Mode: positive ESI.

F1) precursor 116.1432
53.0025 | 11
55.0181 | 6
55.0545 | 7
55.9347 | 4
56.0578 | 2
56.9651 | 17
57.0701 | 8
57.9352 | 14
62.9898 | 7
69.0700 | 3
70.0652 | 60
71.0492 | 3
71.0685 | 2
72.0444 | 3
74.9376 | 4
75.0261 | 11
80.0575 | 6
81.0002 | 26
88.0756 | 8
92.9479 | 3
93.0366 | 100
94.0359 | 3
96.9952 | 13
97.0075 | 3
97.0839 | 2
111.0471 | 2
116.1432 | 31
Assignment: Fragments with one fitting formula: 57.0701 C4H9+. No confident formula. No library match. Retention time: 135 s.

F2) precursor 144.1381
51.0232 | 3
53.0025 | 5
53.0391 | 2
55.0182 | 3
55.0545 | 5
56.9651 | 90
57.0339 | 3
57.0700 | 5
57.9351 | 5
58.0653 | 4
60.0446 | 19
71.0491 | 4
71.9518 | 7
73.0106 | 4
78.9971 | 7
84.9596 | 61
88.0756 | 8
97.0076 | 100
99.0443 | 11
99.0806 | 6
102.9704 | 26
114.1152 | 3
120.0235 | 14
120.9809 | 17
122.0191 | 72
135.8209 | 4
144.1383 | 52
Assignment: Best ion formula, uncertain: C8H18NO+. The call may need more than this one scan. Much of the strong signal is not assigned to this ion. Retention time: 134 s.

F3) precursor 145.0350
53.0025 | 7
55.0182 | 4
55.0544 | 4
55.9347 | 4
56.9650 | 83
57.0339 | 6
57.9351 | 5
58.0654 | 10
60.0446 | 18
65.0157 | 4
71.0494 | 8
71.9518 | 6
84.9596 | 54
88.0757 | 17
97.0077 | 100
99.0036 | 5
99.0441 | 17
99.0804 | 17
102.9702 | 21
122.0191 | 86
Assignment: Fragments with one fitting formula: 99.0441 C5H7O2+. No confident formula. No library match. Retention time: 134 s.

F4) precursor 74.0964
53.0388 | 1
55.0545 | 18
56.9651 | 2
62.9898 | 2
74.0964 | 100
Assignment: Best ion formula, uncertain: C4H12N+. This scan alone may not settle the call. Retention time: 133 s.

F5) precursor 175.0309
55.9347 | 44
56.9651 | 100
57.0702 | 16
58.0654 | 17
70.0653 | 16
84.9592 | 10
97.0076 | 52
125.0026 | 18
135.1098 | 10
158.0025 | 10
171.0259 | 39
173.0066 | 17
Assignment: No confident formula. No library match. Retention time: 129 s.

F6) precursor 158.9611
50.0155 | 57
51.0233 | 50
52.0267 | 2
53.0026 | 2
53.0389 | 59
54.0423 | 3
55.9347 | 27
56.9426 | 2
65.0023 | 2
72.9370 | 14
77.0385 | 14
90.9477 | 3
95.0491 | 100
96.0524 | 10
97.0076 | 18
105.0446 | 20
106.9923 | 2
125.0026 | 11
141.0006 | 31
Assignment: Probably not a sample metabolite as such: iron adduct ion, FeC3H5NO3+. This scan alone may not settle the call. Confidence 0.95. Retention time: 133 s.

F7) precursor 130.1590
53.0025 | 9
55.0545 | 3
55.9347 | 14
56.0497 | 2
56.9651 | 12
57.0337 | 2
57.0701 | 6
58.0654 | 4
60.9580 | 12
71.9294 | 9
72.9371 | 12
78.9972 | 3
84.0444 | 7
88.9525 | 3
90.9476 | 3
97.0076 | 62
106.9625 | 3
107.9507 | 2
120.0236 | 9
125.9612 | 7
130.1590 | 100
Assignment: Best ion formula, uncertain: C8H20N+. The call may need more than this one scan. Much of the strong signal is not assigned to this ion. Retention time: 131 s.

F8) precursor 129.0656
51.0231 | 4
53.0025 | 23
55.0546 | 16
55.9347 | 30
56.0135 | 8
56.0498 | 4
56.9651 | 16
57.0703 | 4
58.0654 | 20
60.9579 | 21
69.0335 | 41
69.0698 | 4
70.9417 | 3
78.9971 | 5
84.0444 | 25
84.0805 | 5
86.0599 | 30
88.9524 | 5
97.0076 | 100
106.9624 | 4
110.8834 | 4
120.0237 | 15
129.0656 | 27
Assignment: Ion formula C5H9N2O2+; adduct and structure open. Much of the strong signal is not assigned to this ion. Retention time: 128 s.

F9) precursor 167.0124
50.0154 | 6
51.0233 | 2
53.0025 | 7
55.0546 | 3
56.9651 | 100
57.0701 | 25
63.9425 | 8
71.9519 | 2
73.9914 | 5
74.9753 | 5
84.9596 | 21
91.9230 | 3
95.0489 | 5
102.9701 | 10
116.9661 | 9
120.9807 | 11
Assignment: Likely inorganic or metal-containing ion. Confidence 0.80. Retention time: 129 s.

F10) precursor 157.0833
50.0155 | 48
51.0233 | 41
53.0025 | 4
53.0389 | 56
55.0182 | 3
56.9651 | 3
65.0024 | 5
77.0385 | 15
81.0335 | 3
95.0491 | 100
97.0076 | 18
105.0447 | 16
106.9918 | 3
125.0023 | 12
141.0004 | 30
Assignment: Best ion formula, uncertain: C6H14NaO3+. The call may need more than this one scan. Retention time: 130 s.

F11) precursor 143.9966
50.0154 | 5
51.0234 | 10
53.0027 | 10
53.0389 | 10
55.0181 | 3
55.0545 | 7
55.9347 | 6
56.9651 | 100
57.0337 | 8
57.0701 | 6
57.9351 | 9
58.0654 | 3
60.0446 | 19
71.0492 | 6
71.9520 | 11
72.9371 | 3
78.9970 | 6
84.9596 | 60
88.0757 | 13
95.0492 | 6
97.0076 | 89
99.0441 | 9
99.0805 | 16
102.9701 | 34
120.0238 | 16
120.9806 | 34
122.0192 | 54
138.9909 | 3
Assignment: No confident formula. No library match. Retention time: 129 s.

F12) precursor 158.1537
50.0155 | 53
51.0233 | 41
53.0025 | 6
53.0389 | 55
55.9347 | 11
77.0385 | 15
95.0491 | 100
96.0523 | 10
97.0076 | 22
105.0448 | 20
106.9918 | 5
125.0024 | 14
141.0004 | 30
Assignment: Best ion formula, uncertain: C9H20NO+. The call may need more than this one scan. Much of the strong signal is not assigned to this ion. Retention time: 136 s.

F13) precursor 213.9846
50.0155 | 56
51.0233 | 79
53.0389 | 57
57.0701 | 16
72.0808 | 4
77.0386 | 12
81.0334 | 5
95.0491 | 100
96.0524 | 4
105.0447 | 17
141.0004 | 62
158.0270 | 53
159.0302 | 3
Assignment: No confident formula. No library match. Retention time: 131 s.

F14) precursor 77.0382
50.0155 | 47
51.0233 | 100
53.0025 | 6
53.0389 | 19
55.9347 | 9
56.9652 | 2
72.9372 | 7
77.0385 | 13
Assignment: [M+H-H2O]+ of C6H6O; best candidate, uncertain: Phenol, Oc1ccccc1. Confidence 0.68. Retention time: 132 s.
Assigned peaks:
  77.0385 = precursor
  51.0233 = C4H3+
  50.0155 = C4H2+•
Structure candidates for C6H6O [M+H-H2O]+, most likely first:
  Phenol, Oc1ccccc1 0.68
  not listed 0.32

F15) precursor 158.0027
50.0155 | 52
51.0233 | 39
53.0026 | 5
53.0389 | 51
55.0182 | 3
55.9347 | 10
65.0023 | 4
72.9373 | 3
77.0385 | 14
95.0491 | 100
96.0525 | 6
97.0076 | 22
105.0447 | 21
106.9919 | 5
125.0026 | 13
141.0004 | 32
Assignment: Fragments with one fitting formula: 51.0233 C4H3+. No confident formula. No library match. Retention time: 134 s.

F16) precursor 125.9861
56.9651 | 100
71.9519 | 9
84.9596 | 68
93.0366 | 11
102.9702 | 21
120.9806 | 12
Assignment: Likely inorganic or metal-containing ion. Confidence 0.80. Retention time: 132 s.

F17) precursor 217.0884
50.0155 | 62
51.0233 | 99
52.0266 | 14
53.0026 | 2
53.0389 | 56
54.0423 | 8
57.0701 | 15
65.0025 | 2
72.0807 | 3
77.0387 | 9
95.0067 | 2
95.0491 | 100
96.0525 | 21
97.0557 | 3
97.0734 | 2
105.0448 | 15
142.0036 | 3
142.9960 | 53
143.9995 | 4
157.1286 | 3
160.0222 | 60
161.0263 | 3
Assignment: Fragments with one fitting formula: 95.0491 C6H7O+, 57.0701 C4H9+, 53.0389 C4H5+, 51.0233 C4H3+. Tentative formulas, best first: C10H17O3S+ (53% of fragment height). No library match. Retention time: 134 s.

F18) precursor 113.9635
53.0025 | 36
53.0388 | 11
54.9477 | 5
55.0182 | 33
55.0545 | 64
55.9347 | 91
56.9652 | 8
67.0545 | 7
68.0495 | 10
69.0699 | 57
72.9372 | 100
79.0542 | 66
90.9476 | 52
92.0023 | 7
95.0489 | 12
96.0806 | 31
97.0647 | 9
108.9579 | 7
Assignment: Probably not a sample metabolite as such: iron adduct ion, FeC2H4NO+. Confidence 0.93. Retention time: 137 s.

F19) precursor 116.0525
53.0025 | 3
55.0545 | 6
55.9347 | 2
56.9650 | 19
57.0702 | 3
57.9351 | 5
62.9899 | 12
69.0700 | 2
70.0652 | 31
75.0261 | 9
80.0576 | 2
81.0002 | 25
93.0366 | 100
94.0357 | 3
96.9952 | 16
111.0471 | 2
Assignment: Probably not a sample metabolite as such: aluminium adduct ion, AlC3H9N2O+. This scan alone may not settle the call. Confidence 0.73. Retention time: 130 s.

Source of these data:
Source: Homo sapiens
Instrument: Q Exactive
Sample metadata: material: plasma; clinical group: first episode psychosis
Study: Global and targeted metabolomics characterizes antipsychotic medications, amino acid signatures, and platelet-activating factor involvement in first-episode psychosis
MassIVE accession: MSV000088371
